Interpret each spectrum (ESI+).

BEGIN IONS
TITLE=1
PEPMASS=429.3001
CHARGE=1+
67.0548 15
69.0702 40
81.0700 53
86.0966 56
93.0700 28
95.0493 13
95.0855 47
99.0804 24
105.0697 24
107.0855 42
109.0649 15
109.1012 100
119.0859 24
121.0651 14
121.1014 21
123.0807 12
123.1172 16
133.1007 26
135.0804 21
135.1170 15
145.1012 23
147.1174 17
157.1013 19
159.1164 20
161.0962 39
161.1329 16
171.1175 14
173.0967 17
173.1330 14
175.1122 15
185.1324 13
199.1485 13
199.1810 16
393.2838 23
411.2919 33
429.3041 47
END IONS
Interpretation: Low-mass fragments fit 173.1330 C13H17+, 157.1013 C12H13+, 135.0804 C9H11O+, 123.0807 C8H11O+, 121.0651 C8H9O+, 119.0859 C9H11+, 109.1012 C8H13+, 109.0649 C7H9O+, 107.0855 C8H11+, 105.0697 C8H9+, 99.0804 C6H11O+, 95.0855 C7H11+, 95.0493 C6H7O+, 93.0700 C7H9+, 86.0966 C5H12N+, 81.0700 C6H9+, 69.0702 C5H9+, 67.0548 C5H7+. Commonly read as 86.0966 (leucine or isoleucine immonium), though other structures fit. No formula scored well. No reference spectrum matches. RT = 3.2 min

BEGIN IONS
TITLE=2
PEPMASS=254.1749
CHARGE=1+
58.0663 3
69.0710 2
81.0710 21
84.0455 3
86.0610 3
93.0709 3
95.0865 4 C7H11+ (C7H13NO3 lost)
98.0609 2
107.0854 4
109.1019 2
119.0867 2
121.1019 3
133.1011 4
135.1174 2
137.1325 14 C10H17+ (C4H7NO3 lost)
151.0875 2
161.1331 2
176.0819 2
179.0822 3
190.1590 62 C13H20N+ (CH2O2 + H2O lost)
194.0637 5
208.1703 6 C13H22NO+ (CH2O2 lost)
218.1540 66 C14H20NO+ (2 H2O lost)
236.1018 3
236.1283 4
236.1646 95 C14H22NO2+ (H2O lost)
236.2021 3
254.1749 100 C14H24NO3+ precursor
END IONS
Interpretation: C14H24NO3+; most likely C14H23NO3 as [M+H]+. No structure assigned. RT = 3.0 min

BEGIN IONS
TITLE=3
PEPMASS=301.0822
70.0654 84
81.0700 14
86.0965 31
93.0698 13 C7H9+
95.0857 15
105.0698 13 C8H9+ (C7H4N2O5 lost)
107.0857 19
130.0651 50 C9H8N+ (C6H5NO5 lost)
131.0855 12
133.1012 15
144.0807 77 C10H10N+ (C5H3NO5 lost)
156.0806 13 C11H10N+ (C4H3NO5 lost)
158.0605 16 C10H8NO+ (C5H5NO4 lost)
170.0602 21 C11H8NO+ (C4H5NO4 lost)
176.0706 24 C10H10NO2+ (C5H3NO3 lost)
184.0757 14 C12H10NO+ (C3H3NO4 lost)
186.0780 14 C11H10N2O+•
187.0867 13 C11H11N2O+ (C4H2O4 lost)
196.0241 18 C8H6NO5+ (C7H7N lost)
198.1852 23
200.0717 16
201.1022 31 C12H13N2O+ (C3O4 lost)
204.0653 33 C11H10NO3+ (C4H3NO2 lost)
214.0729 16 C12H10N2O2+•
218.0813 21 C12H12NO3+ (C3HNO2 lost)
227.1182 100
229.0972 69 C13H13N2O2+ (C2O3 lost)
247.1078 59
255.0773 16 C14H11N2O3+ (CH2O2 lost)
255.1127 37
257.0919 21 C14H13N2O3+ (CO2 lost)
273.0869 49 C14H13N2O4+ (CO lost)
275.1027 20
283.1697 26
291.0970 16
301.0815 63 C15H13N2O5+ precursor
END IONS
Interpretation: C15H13N2O5+; most likely C15H12N2O5 as [M+H]+. No structure assigned. A better scan would help confirm this. RT = 3.1 min.
Possible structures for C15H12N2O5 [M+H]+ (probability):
- O=C(O)CC(O)c1nc(C(=O)O)cc2c1[nH]c1ccccc12 (in silico) (0.15)
- none of these (0.85)

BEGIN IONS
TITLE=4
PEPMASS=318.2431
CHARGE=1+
60.0448 13 C2H6NO+
69.0703 7 C5H9+
70.0655 6 C4H8N+
71.0496 4 C4H7O+
72.0810 4 C4H10N+
81.0700 11 C6H9+
83.0857 9 C6H11+
86.0966 20 C5H12N+
93.0699 5 C7H9+
95.0855 11 C7H11+
99.0440 5 C5H7O2+
105.0695 5 C8H9+
107.0855 8 C8H11+
109.1011 10 C8H13+
111.0805 6 C7H11O+
120.0809 5 C8H10N+ (C12H22O2 lost)
121.1012 6
123.0806 5 C8H11O+ (C12H21NO lost)
123.1166 11
132.0807 5 C9H10N+ (C11H22O2 lost)
136.0755 9 C8H10NO+ (C12H22O lost)
144.0804 5 C10H10N+ (C10H22O2 lost)
159.0916 11
167.1429 4 C11H19O+ (C9H13NO lost)
176.1064 5 C11H14NO+ (C9H18O lost)
178.1223 6 C11H16NO+ (C9H16O lost)
188.0700 14
205.0973 9
210.2216 19 C14H28N+ (C6H4O2 lost)
236.2010 24 C15H26NO+ (C5H6O lost)
254.2113 24 C15H28NO2+ (C5H4 lost)
256.2050 5
256.2276 15
300.1638 5
300.2255 8
318.2425 100 C20H32NO2+ precursor
END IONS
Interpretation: Ion formula probably C20H32NO2+. RT = 3.2 min.
Possible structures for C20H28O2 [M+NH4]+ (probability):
- Villosin, C=C1CCC2C(C)(C)CCCC2(C)C1C=CC1=CCOC1=O (0.14)
- none of these (0.86)

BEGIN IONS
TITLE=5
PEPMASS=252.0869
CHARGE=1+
118.0651 5 C8H8N+ (C4H6O5 lost)
120.0808 100 C8H10N+ phenylalanine immonium
146.0600 16 C9H8NO+ (C3H6O4 lost)
166.0862 4
178.0499 4
188.0706 33 C11H10NO2+ (CH2O2 + H2O lost)
206.0812 80 C11H12NO3+ (CH2O2 lost)
234.1480 3
END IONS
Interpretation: [M+H]+ of C12H13NO5, probably n-carboxyacetyl-d-phenylalanine, O=C(O)CC(=O)NC(Cc1ccccc1)C(=O)O. Class: Carboxylic acids and derivatives. RT = 2.6 min.
Possible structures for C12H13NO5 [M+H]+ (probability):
- n-carboxyacetyl-d-phenylalanine, O=C(O)CC(=O)NC(Cc1ccccc1)C(=O)O (0.75)
- none of these (0.25)

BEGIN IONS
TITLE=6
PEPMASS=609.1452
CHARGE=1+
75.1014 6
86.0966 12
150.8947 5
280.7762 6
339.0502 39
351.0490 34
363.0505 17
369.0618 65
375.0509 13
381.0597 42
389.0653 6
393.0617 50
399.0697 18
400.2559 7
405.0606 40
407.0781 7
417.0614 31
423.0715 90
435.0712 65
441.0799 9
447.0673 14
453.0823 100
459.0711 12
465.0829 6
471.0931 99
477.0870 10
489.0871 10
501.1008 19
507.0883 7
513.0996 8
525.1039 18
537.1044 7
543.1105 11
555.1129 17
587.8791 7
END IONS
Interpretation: Losses from the precursor: 3 H2O to 555.1129. Low-mass fragments fit 86.0966 C5H12N+. No formula scored well. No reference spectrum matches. RT = 2.9 min

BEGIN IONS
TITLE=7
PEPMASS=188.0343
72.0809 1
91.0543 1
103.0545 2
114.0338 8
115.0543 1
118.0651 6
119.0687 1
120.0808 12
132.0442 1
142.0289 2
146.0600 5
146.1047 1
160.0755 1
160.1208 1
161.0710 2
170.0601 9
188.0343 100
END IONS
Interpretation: Losses from the precursor: CH2O2 to 142.0289, C2H2O3 to 114.0338. No formula scored well. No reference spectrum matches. RT = 2.6 min

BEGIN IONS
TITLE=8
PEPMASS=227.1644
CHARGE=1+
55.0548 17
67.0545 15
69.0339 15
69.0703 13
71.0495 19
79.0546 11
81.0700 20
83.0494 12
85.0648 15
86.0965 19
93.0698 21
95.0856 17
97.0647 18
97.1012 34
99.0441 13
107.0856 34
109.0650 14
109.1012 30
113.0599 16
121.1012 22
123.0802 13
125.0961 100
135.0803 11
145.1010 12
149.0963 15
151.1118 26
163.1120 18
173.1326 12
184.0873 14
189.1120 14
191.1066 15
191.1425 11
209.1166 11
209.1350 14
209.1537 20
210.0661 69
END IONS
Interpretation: Losses from the precursor: H2O to 209.1537, 2 H2O to 191.1425, 3 H2O to 173.1326. Low-mass fragments fit 151.1118 C10H15O+, 125.0961 C8H13O+, 123.0802 C8H11O+, 113.0599 C6H9O2+, 109.1012 C8H13+, 109.0650 C7H9O+, 107.0856 C8H11+, 99.0441 C5H7O2+, 97.1012 C7H13+, 97.0647 C6H9O+, 95.0856 C7H11+, 93.0698 C7H9+, 85.0648 C5H9O+, 83.0494 C5H7O+, 81.0700 C6H9+, 79.0546 C6H7+, 71.0495 C4H7O+, 69.0703 C5H9+, 69.0339 C4H5O+, 67.0545 C5H7+, 55.0548 C4H7+. No formula scored well. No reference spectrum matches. RT = 3.0 min

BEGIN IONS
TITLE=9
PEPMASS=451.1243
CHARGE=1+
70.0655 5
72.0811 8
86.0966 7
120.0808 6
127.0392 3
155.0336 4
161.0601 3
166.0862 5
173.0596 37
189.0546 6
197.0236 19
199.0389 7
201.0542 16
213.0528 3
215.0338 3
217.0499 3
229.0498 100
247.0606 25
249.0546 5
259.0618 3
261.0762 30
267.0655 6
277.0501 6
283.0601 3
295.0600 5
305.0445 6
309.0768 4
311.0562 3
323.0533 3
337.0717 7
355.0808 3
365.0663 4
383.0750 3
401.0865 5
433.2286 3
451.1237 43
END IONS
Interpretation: Low-mass fragments fit 120.0808 C8H10N+, 86.0966 C5H12N+, 72.0811 C4H10N+, 70.0655 C4H8N+. No formula scored well. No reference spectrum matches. RT = 2.8 min

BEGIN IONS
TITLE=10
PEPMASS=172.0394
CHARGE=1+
56.0499 3
89.0386 5 C7H5+ (C3HNO2 lost)
109.1013 3
116.0495 100 C8H6N+ (C2O2 lost)
134.0600 4
144.0442 6 C9H6NO+ (CO lost)
144.0893 2
154.1226 6
157.0980 2
162.0547 2
172.0391 98 C10H6NO2+ precursor
END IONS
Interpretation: Ion formula probably C10H6NO2+. This spectrum alone may not be enough to confirm it. RT = 3.4 min

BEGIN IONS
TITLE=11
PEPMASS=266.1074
55.0185 3
58.0656 3
69.0703 3
70.0655 3
73.0287 12
81.0702 5 C6H9+ (C5H7N5OS lost)
93.0699 3
95.0856 4
97.0649 2
99.0441 3
107.0855 3
109.0649 5 C7H9O+ (C4H7N5S lost)
109.1010 5 C8H13+ (C3H3N5OS lost)
110.0679 4
120.0444 8 C7H6NO+ (C4H10N4S lost)
120.0889 2
121.1011 5
122.1046 3
145.1009 2
163.1116 3
164.1158 7
182.0495 100 C6H8N5S+ (C5H8O lost)
192.0291 9
194.1617 3
220.1355 3
220.1697 3
230.1560 3
231.0696 6 C11H11N4S+ (H2O + NH3 lost)
236.1726 3
238.0859 8
239.0701 3
248.0943 18
248.1275 16
248.1657 26
248.2010 3
266.1070 47 C11H16N5OS+ precursor
END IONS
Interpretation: Ion formula probably C11H16N5OS+. RT = 3.1 min.
Possible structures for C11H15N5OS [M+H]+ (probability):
- CSc1nc(NCC=C(C)CO)c2[nH]cnc2n1 (0.39)
- none of these (0.61)

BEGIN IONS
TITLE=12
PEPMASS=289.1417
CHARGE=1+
81.0702 4 C6H9+
91.0542 2 C7H7+ (C8H15NaO4 lost)
93.0701 4 C7H9+ (C8H13NaO4 lost)
95.0493 4 C6H7O+ (C9H15NaO3 lost)
95.0857 5 C7H11+ (C8H11NaO4 lost)
97.0648 3 C6H9O+ (C9H13NaO3 lost)
105.0701 4 C8H9+ (C7H13NaO4 lost)
107.0857 5 C8H11+ (C7H11NaO4 lost)
109.0648 3 C7H9O+ (C8H13NaO3 lost)
109.1013 3 C8H13+ (C7H9NaO4 lost)
119.0857 6 C9H11+ (C6H11NaO4 lost)
121.0650 3 C8H9O+ (C7H13NaO3 lost)
121.1010 4
123.0805 3 C8H11O+ (C7H11NaO3 lost)
131.0856 3
133.1014 5
135.0805 3 C9H11O+ (C6H11NaO3 lost)
145.1014 5
147.0806 4 C10H11O+ (C5H11NaO3 lost)
147.1169 2
149.0963 3 C10H13O+ (C5H9NaO3 lost)
159.0806 5 C11H11O+ (C4H11NaO3 lost)
159.1170 4
161.0964 4 C11H13O+ (C4H9NaO3 lost)
161.1323 3
163.0746 2 C10H11O2+ (C5H11NaO2 lost)
163.1118 2 C11H15O+ (C4H7NaO3 lost)
171.1172 2 C13H15+ (C2H7NaO4 lost)
173.0965 3 C12H13O+ (C3H9NaO3 lost)
177.0917 3 C11H13O2+ (C4H9NaO2 lost)
183.1170 2 C14H15+ (CH7NaO4 lost)
189.1269 2 C13H17O+ (C2H5NaO3 lost)
231.1385 2 C15H19O2+ (H3NaO2 lost)
271.1706 11
271.2057 2
289.1416 100 C15H22NaO4+ precursor
END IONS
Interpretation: C15H22NaO4+; most likely C15H22O4 as [M+Na]+. No structure assigned. RT = 3.5 min

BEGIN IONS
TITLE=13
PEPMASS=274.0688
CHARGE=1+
69.0703 5 C5H9+
70.0655 11 C4H8N+
72.0810 8 C4H10N+
84.0449 4 C4H6NO+ (C8H7NaO4 lost)
84.0810 7 C5H10N+ (C7H3NaO5 lost)
86.0603 16 C4H8NO+ (C8H5NaO4 lost)
86.0967 4
88.0395 8 C3H6NO2+ (C9H7NaO3 lost)
93.0699 6 C7H9+ (C5H4NNaO5 lost)
95.0493 7 C6H7O+ (C6H6NNaO4 lost)
102.0550 7 C4H8NO2+ (C8H5NaO3 lost)
109.1017 4
110.0967 5
116.0703 5 C5H10NO2+ (C7H3NaO3 lost)
120.0811 8 C8H10N+ (C4H3NaO5 lost)
127.0003 17 C3H4NaO4+ (C9H9NO lost)
127.0501 16
139.1118 10
142.0629 15 C8H9NNa+ (C4H4O5 lost)
157.1224 13
158.0597 9 C10H8NO+ (C2H5NaO4 lost)
160.0605 4 C6H10NO4+ (C6H3NaO lost)
175.0862 6
188.0679 13 C9H11NNaO2+ (C3H2O3 lost)
201.1389 45
215.0703 5
221.1178 8
228.1129 6
229.1626 6
230.0787 78 C11H13NNaO3+ (CO2 lost)
230.0995 6
238.1802 6
256.0585 10 C12H11NNaO4+ (H2O lost)
256.1322 8
256.1904 14
274.0690 100 C12H13NNaO5+ precursor
END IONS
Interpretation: Ion formula probably C12H13NNaO5+. RT = 2.6 min

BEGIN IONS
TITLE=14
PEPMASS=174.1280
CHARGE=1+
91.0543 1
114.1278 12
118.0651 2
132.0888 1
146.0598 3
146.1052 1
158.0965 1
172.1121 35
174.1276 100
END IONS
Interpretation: Ion formula C12H16N+; adduct and structure open. RT = 2.8 min

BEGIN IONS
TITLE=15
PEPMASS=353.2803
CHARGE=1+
72.0811 4
125.0961 2
128.1434 100 C8H18N+
155.0316 4
182.1541 6 C11H20NO+ (C9H17NO2 lost)
227.1751 2
291.1933 9
353.2803 45 C20H37N2O3+ precursor
END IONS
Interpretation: C20H37N2O3+; most likely C20H36N2O3 as [M+H]+. No structure assigned. RT = 3.3 min

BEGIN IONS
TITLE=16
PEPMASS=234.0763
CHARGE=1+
86.0966 3
103.0543 3
118.0651 6 C8H8N+ (C4H4O4 lost)
120.0808 100 C8H10N+ (C4H2O4 lost)
131.0494 3
144.0807 6 C10H10N+ (C2H2O4 lost)
146.0600 19 C9H8NO+ (C3H4O3 lost)
148.0753 4 C9H10NO+ (C3H2O3 lost)
166.0859 3
188.0706 20 C11H10NO2+ (CH2O2 lost)
206.0812 24 C11H12NO3+ (CO lost)
216.0655 3
216.1389 3
234.0761 4 C12H12NO4+ precursor
END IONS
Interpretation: [M+H-H2O]+ of C12H13NO5; best candidate, uncertain: n-carboxyacetyl-d-phenylalanine, O=C(O)CC(=O)NC(Cc1ccccc1)C(=O)O. Class: Carboxylic acids and derivatives. RT = 2.6 min.
Possible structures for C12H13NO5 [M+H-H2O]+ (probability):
- n-carboxyacetyl-d-phenylalanine, O=C(O)CC(=O)NC(Cc1ccccc1)C(=O)O (0.53)
- none of these (0.47)

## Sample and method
Source given for the study: environmental samples
Acquired on: Q Exactive
Method: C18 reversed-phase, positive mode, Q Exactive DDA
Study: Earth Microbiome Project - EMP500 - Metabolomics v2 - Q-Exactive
